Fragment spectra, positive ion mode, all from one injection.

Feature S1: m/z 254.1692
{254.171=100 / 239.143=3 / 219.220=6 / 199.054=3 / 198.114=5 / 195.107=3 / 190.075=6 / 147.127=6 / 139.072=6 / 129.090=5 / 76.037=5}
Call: Best ion formula, uncertain: C12H25NNaO3+. This ion alone may not settle the call. RT = 3.8 min

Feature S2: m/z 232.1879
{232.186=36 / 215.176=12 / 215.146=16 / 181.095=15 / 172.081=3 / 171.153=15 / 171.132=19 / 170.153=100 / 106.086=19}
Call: Ion C12H26NO3+, likely [M+H]+ of C12H25NO3; structure open. A better scan would help confirm this. (p = 0.71). RT = 3.8 min.
Ranked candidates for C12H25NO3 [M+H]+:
  N,N-bis(2-hydroxyethyl)octanamide, CCCCCCCC(=O)N(CCO)CCO (19%)
  something else (81%)
Annotated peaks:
  106.086 C4H12NO2+ loss of C8H14O
  170.153 C10H20NO+ loss of C2H6O2

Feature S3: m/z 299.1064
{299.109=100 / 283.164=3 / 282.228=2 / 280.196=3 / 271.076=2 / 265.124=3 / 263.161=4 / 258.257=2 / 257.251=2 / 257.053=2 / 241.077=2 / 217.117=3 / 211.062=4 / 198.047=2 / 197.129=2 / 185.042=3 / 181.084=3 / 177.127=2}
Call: Best ion formula, uncertain: C12H20NaO7+. This ion alone may not settle the call. RT = 3.8 min

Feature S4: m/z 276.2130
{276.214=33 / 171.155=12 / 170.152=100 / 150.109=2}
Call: Ion C14H30NO4+, likely [M+H]+ of C14H29NO4; structure open. Class: Carboxylic acids and derivatives. (p = 0.78). RT = 3.9 min.
Ranked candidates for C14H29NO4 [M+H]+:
  N-[2-[2-(2-hydroxyethoxy)ethoxy]ethyl]octanamide, CCCCCCCC(=O)NCCOCCOCCO (15%)
  something else (85%)
Annotated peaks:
  170.152 C10H20NO+ loss of C4H10O3
  276.214 C14H30NO4+ precursor

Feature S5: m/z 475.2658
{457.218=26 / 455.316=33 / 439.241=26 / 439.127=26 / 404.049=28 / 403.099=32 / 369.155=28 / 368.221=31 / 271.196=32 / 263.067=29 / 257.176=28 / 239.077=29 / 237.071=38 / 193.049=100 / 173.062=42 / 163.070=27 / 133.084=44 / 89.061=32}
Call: Losses from the precursor: 2 H2O to 439.241. Fragments with one fitting formula: 89.061 C4H9O2+. Possible markers: 89.061 (polyethylene glycol unit). RT = 3.9 min

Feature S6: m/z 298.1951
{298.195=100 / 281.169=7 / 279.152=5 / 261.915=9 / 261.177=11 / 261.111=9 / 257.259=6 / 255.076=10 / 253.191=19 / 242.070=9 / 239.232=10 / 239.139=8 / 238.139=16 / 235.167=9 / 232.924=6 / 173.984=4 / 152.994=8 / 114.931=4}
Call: Best ion formula, uncertain: C14H29NNaO4+. This ion alone may not settle the call. RT = 3.9 min

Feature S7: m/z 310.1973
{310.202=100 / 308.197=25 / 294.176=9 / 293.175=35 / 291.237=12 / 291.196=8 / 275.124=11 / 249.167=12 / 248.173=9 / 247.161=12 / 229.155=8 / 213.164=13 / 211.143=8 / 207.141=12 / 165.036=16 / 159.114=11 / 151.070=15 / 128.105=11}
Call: Best ion formula, uncertain: C17H28NO4+. A better scan would help confirm this. RT = 3.9 min

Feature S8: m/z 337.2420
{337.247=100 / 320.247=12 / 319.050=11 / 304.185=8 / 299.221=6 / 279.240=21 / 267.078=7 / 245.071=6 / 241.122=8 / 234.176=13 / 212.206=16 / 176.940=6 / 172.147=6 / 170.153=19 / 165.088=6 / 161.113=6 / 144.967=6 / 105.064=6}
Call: Best ion formula, uncertain: C17H34N2NaO3+. This ion alone may not settle the call. RT = 4.0 min

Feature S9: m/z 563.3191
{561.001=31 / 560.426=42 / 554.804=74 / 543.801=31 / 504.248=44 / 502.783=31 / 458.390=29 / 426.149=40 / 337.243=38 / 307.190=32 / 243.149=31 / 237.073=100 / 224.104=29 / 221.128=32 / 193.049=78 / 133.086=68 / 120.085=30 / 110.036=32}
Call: Losses from the precursor: C3H9N to 504.248. RT = 4.0 min

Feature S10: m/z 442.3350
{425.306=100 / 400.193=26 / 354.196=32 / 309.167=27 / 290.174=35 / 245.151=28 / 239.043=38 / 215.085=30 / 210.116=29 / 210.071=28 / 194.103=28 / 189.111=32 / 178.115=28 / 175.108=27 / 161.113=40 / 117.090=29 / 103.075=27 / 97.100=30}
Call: Losses from the precursor: NH3 to 425.306. Fragments with one fitting formula: 97.100 C7H13+. RT = 4.1 min

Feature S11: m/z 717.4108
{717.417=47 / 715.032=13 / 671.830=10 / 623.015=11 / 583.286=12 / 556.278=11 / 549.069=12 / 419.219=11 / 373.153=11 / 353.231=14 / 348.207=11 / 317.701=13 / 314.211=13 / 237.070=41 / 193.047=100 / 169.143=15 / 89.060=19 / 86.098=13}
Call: Fragments with one fitting formula: 89.060 C4H9O2+, 86.098 C5H12N+. Possible markers: 89.060 (polyethylene glycol unit). RT = 4.1 min

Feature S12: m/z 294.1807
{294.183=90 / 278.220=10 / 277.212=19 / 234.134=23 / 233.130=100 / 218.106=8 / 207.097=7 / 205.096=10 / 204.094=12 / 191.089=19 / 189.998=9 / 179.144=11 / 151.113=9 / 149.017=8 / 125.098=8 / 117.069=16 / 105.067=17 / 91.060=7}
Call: Ranked ion formulas (unconfirmed): C15H24N3O3+ (score 0.72, explains 56%). Top candidate: [M+H]+ of C15H23N3O3. Assuming C15H24N3O3+: assigned ions: 233.130 C13H17N2O2+, 205.096 C11H13N2O2+, 179.144 C12H19O+, 151.113 C10H15O+, 125.098 C8H13O+, 117.069 C9H9+, 105.067 C3H9N2O2+. RT = 4.2 min

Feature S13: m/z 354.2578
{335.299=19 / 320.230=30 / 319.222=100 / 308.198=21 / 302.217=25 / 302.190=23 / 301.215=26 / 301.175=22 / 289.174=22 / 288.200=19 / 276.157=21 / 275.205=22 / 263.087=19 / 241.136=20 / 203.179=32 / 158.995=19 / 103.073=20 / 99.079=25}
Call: Losses from the precursor: H2O + NH3 to 319.222. RT = 4.3 min

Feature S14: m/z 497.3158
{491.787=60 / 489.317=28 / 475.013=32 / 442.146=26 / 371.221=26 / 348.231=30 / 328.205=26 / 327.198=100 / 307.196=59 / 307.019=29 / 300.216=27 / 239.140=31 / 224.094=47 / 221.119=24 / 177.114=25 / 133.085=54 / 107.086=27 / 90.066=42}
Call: Fragments with one fitting formula: 107.086 C8H11+. RT = 4.3 min

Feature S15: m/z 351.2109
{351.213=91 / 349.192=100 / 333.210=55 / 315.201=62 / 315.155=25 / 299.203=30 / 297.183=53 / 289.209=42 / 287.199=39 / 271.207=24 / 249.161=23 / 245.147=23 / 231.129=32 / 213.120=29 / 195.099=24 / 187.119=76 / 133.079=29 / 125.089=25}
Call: Not annotated. RT = 4.3 min

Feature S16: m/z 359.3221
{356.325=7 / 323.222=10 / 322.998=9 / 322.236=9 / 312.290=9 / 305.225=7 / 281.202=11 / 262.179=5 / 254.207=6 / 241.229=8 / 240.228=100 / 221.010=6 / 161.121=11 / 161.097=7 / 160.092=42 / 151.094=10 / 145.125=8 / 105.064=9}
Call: Best ion formula, uncertain: C20H43N2O3+. A better scan would help confirm this. Some main peaks are unassigned, so the spectrum may be mixed. RT = 4.5 min

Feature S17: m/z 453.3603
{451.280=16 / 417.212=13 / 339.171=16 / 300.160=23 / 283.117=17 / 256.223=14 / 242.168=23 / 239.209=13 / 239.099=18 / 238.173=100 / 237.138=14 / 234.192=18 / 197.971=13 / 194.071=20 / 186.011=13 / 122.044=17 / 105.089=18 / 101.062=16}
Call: Best ion formula, uncertain: C24H50N2NaO4+. This ion alone may not settle the call. RT = 4.6 min

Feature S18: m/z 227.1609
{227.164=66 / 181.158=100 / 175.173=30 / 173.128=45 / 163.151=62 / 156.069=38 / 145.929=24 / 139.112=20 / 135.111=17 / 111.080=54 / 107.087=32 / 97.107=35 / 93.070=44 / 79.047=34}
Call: Losses from the precursor: 3 H2O to 173.128. Fragments with one fitting formula: 107.087 C8H11+. RT = 4.6 min

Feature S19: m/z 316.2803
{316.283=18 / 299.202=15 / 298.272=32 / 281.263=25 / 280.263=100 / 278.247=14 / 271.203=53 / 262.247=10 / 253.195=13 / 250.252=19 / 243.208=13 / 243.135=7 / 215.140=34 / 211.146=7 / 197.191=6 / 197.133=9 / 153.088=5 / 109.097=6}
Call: Best ion formula, uncertain: C18H38NO3+. A better scan would help confirm this. RT = 4.8 min

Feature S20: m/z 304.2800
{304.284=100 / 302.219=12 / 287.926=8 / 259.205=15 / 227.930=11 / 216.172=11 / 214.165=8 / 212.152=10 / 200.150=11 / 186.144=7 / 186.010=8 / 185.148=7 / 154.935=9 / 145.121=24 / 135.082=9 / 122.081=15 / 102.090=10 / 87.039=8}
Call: Not annotated. RT = 5.0 min

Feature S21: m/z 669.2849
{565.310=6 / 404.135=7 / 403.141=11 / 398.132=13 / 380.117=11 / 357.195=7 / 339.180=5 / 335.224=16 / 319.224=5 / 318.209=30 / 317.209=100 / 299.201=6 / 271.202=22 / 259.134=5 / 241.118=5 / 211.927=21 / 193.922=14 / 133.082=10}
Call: No annotation. RT = 5.2 min

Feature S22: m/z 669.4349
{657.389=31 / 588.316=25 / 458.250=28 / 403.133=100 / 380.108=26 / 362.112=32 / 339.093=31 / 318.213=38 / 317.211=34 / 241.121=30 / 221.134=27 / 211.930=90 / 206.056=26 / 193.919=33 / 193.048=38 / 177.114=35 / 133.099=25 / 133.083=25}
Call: Best ion formula, uncertain: C40H61O8+. This ion alone may not settle the call. Some main peaks are unassigned, so the spectrum may be mixed. RT = 5.2 min

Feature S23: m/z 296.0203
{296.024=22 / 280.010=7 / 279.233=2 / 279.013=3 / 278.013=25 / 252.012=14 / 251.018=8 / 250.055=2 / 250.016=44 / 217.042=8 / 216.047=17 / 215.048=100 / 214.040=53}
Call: Losses from the precursor: CH2O2 to 250.016. Ranked ion formulas (unconfirmed): C13H11FNO2S2+ (score 0.46, explains 73%); C14H12Cl2NO2+ (score 0.18, explains 66%). RT = 5.2 min

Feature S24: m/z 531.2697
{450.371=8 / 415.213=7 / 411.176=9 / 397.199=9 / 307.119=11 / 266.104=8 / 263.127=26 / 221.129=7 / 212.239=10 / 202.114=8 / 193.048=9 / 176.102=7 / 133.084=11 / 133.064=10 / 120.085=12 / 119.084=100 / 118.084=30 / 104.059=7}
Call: Fragments with one fitting formula: 118.084 C5H12NO2+. RT = 5.2 min

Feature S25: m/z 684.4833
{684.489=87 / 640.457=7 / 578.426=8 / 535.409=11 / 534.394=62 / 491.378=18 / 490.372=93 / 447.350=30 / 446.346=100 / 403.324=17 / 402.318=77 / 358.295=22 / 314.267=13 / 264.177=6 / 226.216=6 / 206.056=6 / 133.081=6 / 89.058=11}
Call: Fragments with one fitting formula: 89.058 C4H9O2+. Ranked ion formulas (unconfirmed): C41H66NO7+ (score 0.34, explains 97%). RT = 5.4 min

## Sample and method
Source: Homo sapiens
Acquired on: maXis
Preparation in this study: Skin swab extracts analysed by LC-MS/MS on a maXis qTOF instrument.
This injection: material: skin swab extract
Project: skin swabs
Keywords: skin swabs, lesions
